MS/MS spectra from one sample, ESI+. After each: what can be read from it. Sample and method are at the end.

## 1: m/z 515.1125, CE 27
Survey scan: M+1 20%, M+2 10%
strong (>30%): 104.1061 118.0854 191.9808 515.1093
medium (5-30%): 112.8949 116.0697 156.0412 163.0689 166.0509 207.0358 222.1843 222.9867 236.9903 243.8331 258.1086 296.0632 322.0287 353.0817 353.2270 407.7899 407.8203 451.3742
Ion formula probably C20H28KO13+. Another ion of the same compound would help confirm this. Retention 38 s.

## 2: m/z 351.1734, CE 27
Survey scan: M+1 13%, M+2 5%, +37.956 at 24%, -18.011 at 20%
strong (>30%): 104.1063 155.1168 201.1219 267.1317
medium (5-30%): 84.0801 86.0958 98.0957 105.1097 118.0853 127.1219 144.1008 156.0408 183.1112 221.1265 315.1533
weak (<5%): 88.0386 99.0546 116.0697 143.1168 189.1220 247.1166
Small ions: 127.1219 C7H15N2+, 118.0853 C5H12NO2+, 104.1063 C5H14NO+, 98.0957 C6H12N+, 86.0958 C5H12N+, 84.0801 C5H10N+. Often a marker: 104.1063 (choline); isomers are possible. Ranked ion formulas (unconfirmed): C14H27N2O8+ (score 0.08, explains 95%). Retention 38 s.

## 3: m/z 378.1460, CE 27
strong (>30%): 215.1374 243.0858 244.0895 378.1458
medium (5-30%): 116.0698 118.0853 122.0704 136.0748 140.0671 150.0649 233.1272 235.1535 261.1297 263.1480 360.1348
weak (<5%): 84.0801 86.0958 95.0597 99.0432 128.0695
[M+H]+ of C17H20N4O6; best candidate, uncertain: Riboflavin, Cc1cc2nc3c(=O)[nH]c(=O)nc-3n(CC(O)C(O)C(O)CO)c2cc1C. The selected precursor is its M+1 isotope peak. Estimated probability 0.61. The spectrum may be mixed. Retention 38 s.

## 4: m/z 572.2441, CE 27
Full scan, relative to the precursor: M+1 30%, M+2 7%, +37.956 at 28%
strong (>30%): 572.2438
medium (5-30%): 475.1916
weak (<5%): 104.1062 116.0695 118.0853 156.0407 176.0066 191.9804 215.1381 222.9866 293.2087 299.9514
Small ions: 118.0853 C5H12NO2+, 116.0695 C5H10NO2+, 104.1062 C5H14NO+. Ranked ion formulas (unconfirmed): C21H44NNaO13P+ (score 0.12, explains 100%). Retention 39 s.

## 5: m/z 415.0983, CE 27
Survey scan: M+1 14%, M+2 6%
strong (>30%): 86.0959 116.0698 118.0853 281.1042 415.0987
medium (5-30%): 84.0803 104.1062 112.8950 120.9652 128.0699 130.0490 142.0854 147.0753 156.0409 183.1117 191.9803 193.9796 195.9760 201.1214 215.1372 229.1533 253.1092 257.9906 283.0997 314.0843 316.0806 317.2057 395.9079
Small ions: 130.0490 C5H8NO3+, 118.0853 C5H12NO2+, 116.0698 C5H10NO2+, 104.1062 C5H14NO+, 86.0959 C5H12N+, 84.0803 C5H10N+. Often a marker: 104.1062 (choline), 86.0959 (leucine or isoleucine immonium), 84.0803 (lysine or pipecolate immonium); isomers are possible. Retention 39 s.

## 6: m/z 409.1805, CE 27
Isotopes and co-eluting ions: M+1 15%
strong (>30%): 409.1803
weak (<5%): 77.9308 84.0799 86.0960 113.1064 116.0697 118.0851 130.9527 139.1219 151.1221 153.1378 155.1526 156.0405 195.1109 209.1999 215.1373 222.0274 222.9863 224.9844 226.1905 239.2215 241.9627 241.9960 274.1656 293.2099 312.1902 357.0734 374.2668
Small ions: 155.1526 C9H19N2+, 153.1378 C9H17N2+, 151.1221 C9H15N2+, 139.1219 C8H15N2+, 118.0851 C5H12NO2+, 116.0697 C5H10NO2+, 113.1064 C6H13N2+, 86.0960 C5H12N+, 84.0799 C5H10N+. Often a marker: 86.0960 (leucine or isoleucine immonium), 84.0799 (lysine or pipecolate immonium); isomers are possible. Retention 39 s.

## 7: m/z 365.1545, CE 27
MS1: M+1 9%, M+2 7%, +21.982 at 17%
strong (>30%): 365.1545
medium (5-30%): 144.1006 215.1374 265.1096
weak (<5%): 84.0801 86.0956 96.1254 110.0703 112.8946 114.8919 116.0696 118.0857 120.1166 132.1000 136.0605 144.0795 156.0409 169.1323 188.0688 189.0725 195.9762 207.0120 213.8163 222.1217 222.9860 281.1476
Small ions: 118.0857 C5H12NO2+, 116.0696 C5H10NO2+, 86.0956 C5H12N+, 84.0801 C5H10N+. Often a marker: 86.0956 (leucine or isoleucine immonium), 84.0801 (lysine or pipecolate immonium); isomers are possible. Retention 39 s.

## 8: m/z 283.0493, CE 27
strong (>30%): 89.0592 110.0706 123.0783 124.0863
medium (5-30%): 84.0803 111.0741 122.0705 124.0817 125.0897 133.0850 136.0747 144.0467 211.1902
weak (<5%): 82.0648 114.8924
Small ions: 89.0592 C4H9O2+. Often a marker: 89.0592 (polyethylene glycol unit); isomers are possible. Ranked ion formulas (unconfirmed): C10H11N4O4S+ (score 0.42, explains 72%). The spectrum may be mixed. Retention 39 s.

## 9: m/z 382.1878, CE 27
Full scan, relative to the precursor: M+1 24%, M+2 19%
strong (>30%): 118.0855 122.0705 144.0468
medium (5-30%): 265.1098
Small ions: 118.0855 C5H12NO2+. Ranked ion formulas (unconfirmed): C16H32NO7S+ (score 0.10, explains 97%). Retention 40 s.

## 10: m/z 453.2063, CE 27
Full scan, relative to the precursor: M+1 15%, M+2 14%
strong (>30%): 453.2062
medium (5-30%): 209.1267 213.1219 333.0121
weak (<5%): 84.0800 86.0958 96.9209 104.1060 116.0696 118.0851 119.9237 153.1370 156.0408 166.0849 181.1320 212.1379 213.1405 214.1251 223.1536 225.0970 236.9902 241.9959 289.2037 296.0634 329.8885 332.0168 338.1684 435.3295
Small ions: 118.0851 C5H12NO2+, 116.0696 C5H10NO2+, 104.1060 C5H14NO+, 86.0958 C5H12N+, 84.0800 C5H10N+. Often a marker: 104.1060 (choline), 86.0958 (leucine or isoleucine immonium), 84.0800 (lysine or pipecolate immonium); isomers are possible. Retention 40 s.

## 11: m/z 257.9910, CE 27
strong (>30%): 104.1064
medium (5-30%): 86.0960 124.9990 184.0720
No confident match or formula. The spectrum may be mixed. Retention 40 s.

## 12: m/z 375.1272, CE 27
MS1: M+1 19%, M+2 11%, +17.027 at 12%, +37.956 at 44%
strong (>30%): 243.0857 [C12H11N4O2+] 357.1167 [C17H17N4O5+ loss of H2O] 375.1270 [precursor]
medium (5-30%): 84.0801 [C5H10N+] 86.0957 [C5H12N+] 97.0278 [C5H5O2+] 104.1063 115.0382 [C5H7O3+] 116.0696 [C5H10NO2+] 118.0855 [C5H12NO2+] 132.1007 156.0410 207.0125 222.9866 258.1083 285.0959 [C14H13N4O3+ loss of C3H6O3] 339.1064 [C17H15N4O4+ loss of 2 H2O]
weak (<5%): 167.0917 258.1424
Ion formula probably C17H19N4O6+. Estimated probability 0.75. Retention 40 s.

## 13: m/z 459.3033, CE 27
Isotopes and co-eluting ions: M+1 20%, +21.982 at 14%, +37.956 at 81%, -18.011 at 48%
strong (>30%): 129.0651 [C5H9N2O2+] 130.0490 [C5H8NO3+] 147.0753 [C5H11N2O3+] 277.2143 [C18H29O2+]
medium (5-30%): 81.0693 [C6H9+] 83.0597 [C4H7N2+] 84.0436 [C4H6NO+] 84.0800 [C5H10N+] 86.0959 [C5H12N+] 95.0849 [C7H11+] 101.0701 [C4H9N2O+] 102.0543 [C4H8NO2+] 116.0699 [C5H10NO2+] 118.0856 [C5H12NO2+] 121.1002 [C9H13+] 135.1156 [C10H15+] 149.1311 [C11H17+] 161.1313 [C12H17+] 191.9810 197.0902 [C9H13N2O3+] 207.0125 212.1628 [C12H22NO2+] 222.9867 241.1928 [C18H25+] 259.2039 294.2409 [C18H32NO2+] 295.2246 [C18H31O3+] 406.2583 [C23H36NO5+ loss of 2 H2O + NH3]
C23H43N2O7+; most likely C23H42N2O7 as [M+H]+. No structure assigned. Estimated probability 0.89. Retention 40 s.

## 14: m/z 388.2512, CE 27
strong (>30%): 89.0592 [C4H9O2+] 116.0699 118.0855 133.0850 [C6H13O3+] 148.0746 217.1320 245.1263
medium (5-30%): 84.0803 86.0958 98.0592 126.0539 128.0698 129.1013 136.0746 150.0537 [C8H8NO2+] 151.0568 152.0697 [C8H10NO2+] 177.1110 [C8H17O4+] 192.0638 193.0677 213.1222 238.1533 271.1948 273.1209 291.1321 304.1633 329.1192
weak (<5%): 130.0853
The ion is C16H38NO9+. This scan alone may not settle the call. Estimated probability 0.95. The spectrum may be mixed. Retention 40 s.

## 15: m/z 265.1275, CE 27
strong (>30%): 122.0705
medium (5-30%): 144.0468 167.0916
Ranked ion formulas (unconfirmed): C12H17N4O3+ (score 0.10, explains 80%). The spectrum may be mixed. Retention 40 s.

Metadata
Organism or sample type: Helicoverpa armigera
Acquired on: Thermo Fusion Tribrid Orbitrap
Run details: material: whole larvae; medium: artificial diet; time: late response (48 h); treatment: artificial diet (control); method: positive mode; chromatography: Reversed phase; ACQUITY UPLC HSS T3 (100 x 2.1mm,1.8um)
Study: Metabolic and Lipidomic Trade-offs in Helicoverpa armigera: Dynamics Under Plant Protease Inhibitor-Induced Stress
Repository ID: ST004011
